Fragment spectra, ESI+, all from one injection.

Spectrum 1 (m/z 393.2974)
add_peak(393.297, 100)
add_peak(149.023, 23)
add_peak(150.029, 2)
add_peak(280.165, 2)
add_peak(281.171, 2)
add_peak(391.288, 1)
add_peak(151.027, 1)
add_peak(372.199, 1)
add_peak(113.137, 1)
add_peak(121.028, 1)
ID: Likely formula C22H42O4 ([M+Na]+, ion C22H42NaO4+). Eluted at 9.9 min.

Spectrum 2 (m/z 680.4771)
add_peak(663.451, 100) (C42H64O4P+)
add_peak(495.264, 85) (C30H40O4P+)
add_peak(664.452, 51) (C41H63NO4P+)
add_peak(439.202, 34) (C26H32O4P+)
add_peak(551.326, 30) (C34H48O4P+)
add_peak(496.266, 19)
add_peak(607.389, 17) (C38H56O4P+)
add_peak(552.327, 12)
add_peak(440.207, 11)
add_peak(665.457, 11)
ID: Ion formula probably C42H67NO4P+. Likely class: Organic phosphoric acids and derivatives. Estimated probability 0.83. Eluted at 11.3 min.

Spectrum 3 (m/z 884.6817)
add_peak(309.280, 100) (C20H37O2+)
add_peak(884.679, 55) (precursor)
add_peak(310.282, 36)
add_peak(277.217, 14) (C18H29O2+)
add_peak(233.192, 13)
add_peak(234.192, 7)
add_peak(751.543, 7)
add_peak(311.289, 6)
add_peak(121.062, 5)
add_peak(353.305, 5) (C22H41O3+)
ID: Likely formula C50H90O11 ([M+NH4]+, ion C50H94NO11+). Likely class: Benzene and substituted derivatives. Estimated probability 0.80. Eluted at 12.2 min.
Chance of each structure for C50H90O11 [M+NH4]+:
20% CCCCCCCCC=CCCCCCCCC(=O)OCCOCCOCCOCCOCCOCCOCCOCCOCCOc1ccc(CCCCCCCC)cc1 (in silico)
80% something else

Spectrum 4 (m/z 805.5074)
add_peak(805.504, 100) (precursor)
add_peak(675.375, 38) (C35H56NaO11+)
add_peak(497.308, 32)
add_peak(313.267, 22)
add_peak(551.282, 19)
add_peak(498.319, 16)
add_peak(331.189, 16)
add_peak(107.088, 14)
add_peak(787.480, 14)
add_peak(802.549, 13)
ID: Ion formula probably C43H74NaO12+. A better scan would help confirm this. Estimated probability 0.73. Eluted at 9.5 min.

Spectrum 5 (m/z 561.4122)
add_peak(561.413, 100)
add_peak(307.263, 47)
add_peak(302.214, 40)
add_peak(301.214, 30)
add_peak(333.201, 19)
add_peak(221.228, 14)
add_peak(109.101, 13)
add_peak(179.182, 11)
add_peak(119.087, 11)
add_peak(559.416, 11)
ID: Fragments with one fitting formula: 109.101 C8H13+. Eluted at 8.5 min.

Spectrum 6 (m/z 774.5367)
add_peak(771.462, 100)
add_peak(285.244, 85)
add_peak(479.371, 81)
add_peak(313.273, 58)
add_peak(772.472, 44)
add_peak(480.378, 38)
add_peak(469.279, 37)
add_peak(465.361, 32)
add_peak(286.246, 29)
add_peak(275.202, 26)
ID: Unknown. Eluted at 8.4 min.

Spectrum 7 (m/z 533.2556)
add_peak(533.256, 100) (precursor)
add_peak(515.245, 42) (C33H31N4O2+)
add_peak(516.248, 20)
add_peak(500.219, 14) (C32H28N4O2+•)
add_peak(505.258, 7) (C32H33N4O2+)
add_peak(517.252, 6)
add_peak(501.225, 5)
add_peak(486.202, 4)
add_peak(518.231, 4)
add_peak(471.250, 4)
ID: Ion formula probably C33H33N4O3+. Estimated probability 0.60. Eluted at 8.7 min.

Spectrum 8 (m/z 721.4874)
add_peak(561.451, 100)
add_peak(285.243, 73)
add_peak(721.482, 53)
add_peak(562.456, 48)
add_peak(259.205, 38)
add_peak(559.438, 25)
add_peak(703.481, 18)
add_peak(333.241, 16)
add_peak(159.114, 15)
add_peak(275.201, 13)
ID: No annotation. Eluted at 9.2 min.

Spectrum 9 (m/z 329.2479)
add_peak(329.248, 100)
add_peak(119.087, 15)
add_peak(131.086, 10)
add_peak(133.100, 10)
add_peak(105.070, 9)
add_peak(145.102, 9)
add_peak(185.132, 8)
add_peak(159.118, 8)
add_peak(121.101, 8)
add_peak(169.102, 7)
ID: Composition C22H33O2+; not identified further. Eluted at 7.9 min.

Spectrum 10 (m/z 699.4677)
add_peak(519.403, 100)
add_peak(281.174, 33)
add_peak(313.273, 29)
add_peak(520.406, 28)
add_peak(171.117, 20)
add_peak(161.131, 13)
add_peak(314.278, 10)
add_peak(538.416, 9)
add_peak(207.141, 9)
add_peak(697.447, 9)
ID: Precursor loses C6H12O6 to 519.403. Fragments with one fitting formula: 171.117 C13H15+. Eluted at 8.9 min.

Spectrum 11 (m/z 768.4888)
add_peak(149.060, 100) (C9H9O2+)
add_peak(768.485, 71) (precursor)
add_peak(233.187, 19)
add_peak(150.063, 13)
add_peak(277.214, 12)
add_peak(105.032, 8)
add_peak(702.508, 6)
add_peak(149.089, 6)
add_peak(147.081, 5) (C10H11O+)
add_peak(765.477, 5)
ID: Ion formula probably C41H70NO12+. Another ion of the same compound would help confirm this. Estimated probability 0.67. Eluted at 7.8 min.

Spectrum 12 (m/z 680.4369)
add_peak(149.060, 100) (C9H9O2+)
add_peak(680.438, 72)
add_peak(150.063, 10)
add_peak(105.033, 8) (C7H5O+)
add_peak(233.189, 6) (C16H25O+)
add_peak(277.215, 5) (C18H29O2+)
add_peak(234.189, 4)
add_peak(121.064, 4)
add_peak(369.238, 3)
add_peak(347.255, 3)
ID: [M+NH4]+ of C37H58O10; best candidate, uncertain: CCCCCCCCc1ccc(OCCOCCOCCOCCOCCOCCOCCOCCOC(=O)c2ccccc2)cc1. Estimated probability 0.66. Eluted at 7.9 min.
Chance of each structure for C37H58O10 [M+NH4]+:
66% CCCCCCCCc1ccc(OCCOCCOCCOCCOCCOCCOCCOCCOC(=O)c2ccccc2)cc1
34% something else

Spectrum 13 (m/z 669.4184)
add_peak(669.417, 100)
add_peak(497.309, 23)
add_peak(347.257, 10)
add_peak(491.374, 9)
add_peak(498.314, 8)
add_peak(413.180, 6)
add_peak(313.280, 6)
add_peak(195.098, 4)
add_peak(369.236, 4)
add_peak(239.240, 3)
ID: Not annotated. Eluted at 8.1 min.

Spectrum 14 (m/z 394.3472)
add_peak(394.347, 100) (precursor)
add_peak(134.097, 20) (C9H12N+)
add_peak(323.261, 5) (C23H33N+•)
add_peak(322.252, 5) (C23H32N+ from *C(C)(C)c1ccc(Nc2ccc(C(C)(C)CC(C)(C)C)cc2)cc1)
add_peak(135.099, 3)
add_peak(106.064, 1) (C7H8N+)
add_peak(324.260, 1)
add_peak(251.165, 1)
add_peak(210.126, 1)
add_peak(367.204, 1)
ID: Likely DODPA, CC(C)(C)CC(C)(C)c1ccc(Nc2ccc(C(C)(C)CC(C)(C)C)cc2)cc1 (C28H43N, [M+H]+). Estimated probability 0.71. Eluted at 11.0 min.
Chance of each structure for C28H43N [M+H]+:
71% DODPA, CC(C)(C)CC(C)(C)c1ccc(Nc2ccc(C(C)(C)CC(C)(C)C)cc2)cc1
12% CCCCCC(C)(C)c1ccc(Nc2ccc(C(C)(C)CCCCC)cc2)cc1
4% CCC(C)(C)C(C)(C)c1ccc(Nc2ccc(C(C)(C)C(C)(C)CC)cc2)cc1
13% something else

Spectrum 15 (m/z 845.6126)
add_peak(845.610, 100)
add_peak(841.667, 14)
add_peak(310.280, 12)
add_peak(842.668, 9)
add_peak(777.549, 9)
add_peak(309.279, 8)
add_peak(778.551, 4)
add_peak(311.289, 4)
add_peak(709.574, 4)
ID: Ion formula probably C48H86NaO10+. Another ion of the same compound would help confirm this. Eluted at 12.2 min.

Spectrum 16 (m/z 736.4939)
add_peak(285.242, 100) (C17H33O3+)
add_peak(577.446, 29)
add_peak(736.492, 27) (precursor)
add_peak(479.373, 25) (C29H51O5+)
add_peak(519.407, 25)
add_peak(559.437, 23) (C35H59O5+)
add_peak(560.434, 14)
add_peak(131.085, 13) (C10H11+)
add_peak(349.237, 13) (C21H33O4+)
add_peak(721.487, 13)
ID: Ion formula probably C41H71NO8P+. Likely class: Glycerophospholipids. Estimated probability 0.75. Eluted at 9.2 min.

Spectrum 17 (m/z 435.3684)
add_peak(239.149, 100) (C10H23O6+)
add_peak(133.086, 27)
add_peak(240.152, 21)
add_peak(228.208, 12)
add_peak(177.113, 10)
add_peak(151.096, 9) (C6H15O4+)
add_peak(134.088, 6)
add_peak(195.123, 5) (C8H19O5+)
add_peak(221.141, 4)
add_peak(433.169, 4)
ID: Tentatively CCCCCCCCCCCCCCOCCOCCOCCOCCOCCO or a related isomer (C24H50O6, [M+H]+). Likely class: Organooxygen compounds. Estimated probability 0.51. Eluted at 7.8 min.
Chance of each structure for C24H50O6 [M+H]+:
51% CCCCCCCCCCCCCCOCCOCCOCCOCCOCCO
49% something else

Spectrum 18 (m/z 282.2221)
add_peak(282.223, 100) (precursor)
add_peak(134.097, 41) (C9H12N+)
add_peak(210.127, 10) (C15H16N+)
add_peak(211.135, 4)
add_peak(148.110, 3)
add_peak(135.100, 3)
add_peak(212.134, 2)
add_peak(170.095, 1)
add_peak(106.064, 1)
add_peak(196.113, 1)
ID: [M+H]+ of C20H27N; best candidate, uncertain: N-phenyl-4-(2,4,4-trimethylpentan-2-yl)aniline, CC(C)(C)CC(C)(C)c1ccc(Nc2ccccc2)cc1. Likely class: Benzene and substituted derivatives. Estimated probability 0.57. Eluted at 8.5 min.
Chance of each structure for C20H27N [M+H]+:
57% N-phenyl-4-(2,4,4-trimethylpentan-2-yl)aniline, CC(C)(C)CC(C)(C)c1ccc(Nc2ccccc2)cc1
10% DBDPA, CC(C)(C)c1ccc(Nc2ccc(C(C)(C)C)cc2)cc1
6% 4-(2-methylheptan-2-yl)-N-phenylaniline, CCCCCC(C)(C)c1ccc(Nc2ccccc2)cc1
27% something else

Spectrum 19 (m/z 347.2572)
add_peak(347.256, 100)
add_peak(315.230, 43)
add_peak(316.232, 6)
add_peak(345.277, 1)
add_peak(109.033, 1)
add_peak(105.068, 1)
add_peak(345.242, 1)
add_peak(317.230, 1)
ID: Ranked ion formulas (unconfirmed): C22H35O3+, score 0.52. Precursor loses CH4O to 315.230. Eluted at 7.9 min.

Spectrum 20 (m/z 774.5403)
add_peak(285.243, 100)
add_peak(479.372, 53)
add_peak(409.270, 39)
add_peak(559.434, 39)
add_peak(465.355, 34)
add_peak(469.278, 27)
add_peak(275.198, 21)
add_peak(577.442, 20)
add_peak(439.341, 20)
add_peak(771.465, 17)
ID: No annotation. Eluted at 8.3 min.

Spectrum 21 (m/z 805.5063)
add_peak(805.504, 100) (precursor)
add_peak(497.305, 30) (C25H46NaO8+)
add_peak(313.273, 16) (C19H37O3+)
add_peak(605.470, 15)
add_peak(507.409, 12)
add_peak(549.267, 9) (C27H42NaO10+)
add_peak(498.313, 8)
add_peak(269.180, 8)
add_peak(292.201, 7)
add_peak(331.187, 7) (C18H28NaO4+)
ID: Likely formula C43H74O12 ([M+Na]+, ion C43H74NaO12+). A better scan would help confirm this. Estimated probability 0.73. Eluted at 9.6 min.

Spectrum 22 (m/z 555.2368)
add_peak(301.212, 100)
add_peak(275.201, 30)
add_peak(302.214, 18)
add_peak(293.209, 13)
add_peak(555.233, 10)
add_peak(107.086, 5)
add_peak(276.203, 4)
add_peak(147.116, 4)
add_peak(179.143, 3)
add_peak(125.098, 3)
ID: Ion formula probably C33H32N4NaO3+. Another ion of the same compound would help confirm this. Eluted at 8.7 min.

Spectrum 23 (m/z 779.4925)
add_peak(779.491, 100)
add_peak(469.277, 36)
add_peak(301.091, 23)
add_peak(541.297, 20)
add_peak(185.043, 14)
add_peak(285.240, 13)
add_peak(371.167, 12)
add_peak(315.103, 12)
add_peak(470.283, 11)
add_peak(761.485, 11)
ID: No annotation. Eluted at 9.1 min.

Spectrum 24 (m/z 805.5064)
add_peak(413.266, 100)
add_peak(805.506, 71) (precursor)
add_peak(497.306, 26) (C25H46NaO8+)
add_peak(414.269, 21)
add_peak(313.273, 11) (C19H37O3+)
add_peak(498.300, 10)
add_peak(507.403, 9)
add_peak(553.290, 6)
add_peak(549.270, 5) (C27H42NaO10+)
add_peak(415.272, 5)
ID: Ion formula probably C43H74NaO12+. A better scan would help confirm this. Estimated probability 0.70. Eluted at 9.7 min.

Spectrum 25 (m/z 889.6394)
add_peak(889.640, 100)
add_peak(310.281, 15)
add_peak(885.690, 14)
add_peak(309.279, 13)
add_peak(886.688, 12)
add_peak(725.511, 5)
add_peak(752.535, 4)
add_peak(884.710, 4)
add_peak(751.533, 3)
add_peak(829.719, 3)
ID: Ion formula probably C50H90NaO11+. Another ion of the same compound would help confirm this. Eluted at 12.2 min.

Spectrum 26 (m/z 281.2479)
add_peak(263.238, 100) (C18H31O+)
add_peak(245.227, 90) (C18H29+)
add_peak(175.148, 38)
add_peak(147.116, 35) (C11H15+)
add_peak(133.102, 34) (C10H13+)
add_peak(165.126, 29)
add_peak(189.163, 28)
add_peak(161.134, 27)
add_peak(221.226, 27) (C16H29+)
add_peak(246.229, 26)
ID: Likely formula C18H32O2 ([M+H]+, ion C18H33O2+). Estimated probability 0.79. Eluted at 8.1 min.

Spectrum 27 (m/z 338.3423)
add_peak(338.342, 100) (precursor)
add_peak(321.315, 33) (C22H41O+)
add_peak(303.304, 13) (C22H39+)
add_peak(135.117, 7) (C10H15+)
add_peak(322.319, 7)
add_peak(149.133, 7) (C11H17+)
add_peak(226.216, 6) (C14H28NO+)
add_peak(254.248, 5) (C16H32NO+)
add_peak(304.305, 4)
add_peak(163.149, 4) (C12H19+)
ID: Tentatively the lipid FA 22:1 amide (C22H43NO, [M+H]+). Estimated probability 0.62. Eluted at 10.1 min.

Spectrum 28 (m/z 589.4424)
add_peak(589.442, 100) (precursor)
add_peak(333.202, 11) (C18H30NaO4+)
add_peak(587.430, 5)
add_peak(587.531, 3)
add_peak(334.205, 3)
add_peak(315.191, 2) (C18H28NaO3+)
ID: Ion formula probably C34H62NaO6+. A better scan would help confirm this. Estimated probability 0.74. Eluted at 9.5 min.

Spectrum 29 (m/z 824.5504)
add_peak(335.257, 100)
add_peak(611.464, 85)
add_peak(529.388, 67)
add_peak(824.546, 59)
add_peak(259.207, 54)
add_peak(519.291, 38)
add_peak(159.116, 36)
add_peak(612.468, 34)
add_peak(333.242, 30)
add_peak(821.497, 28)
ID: Fragments with one fitting formula: 159.116 C12H15+. Eluted at 8.9 min.

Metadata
Organism: Cyanobacteria
MS platform: maXis
Dataset: Cyanobacteria Plate 32 33 34
Keywords: cyanobacterial extracts
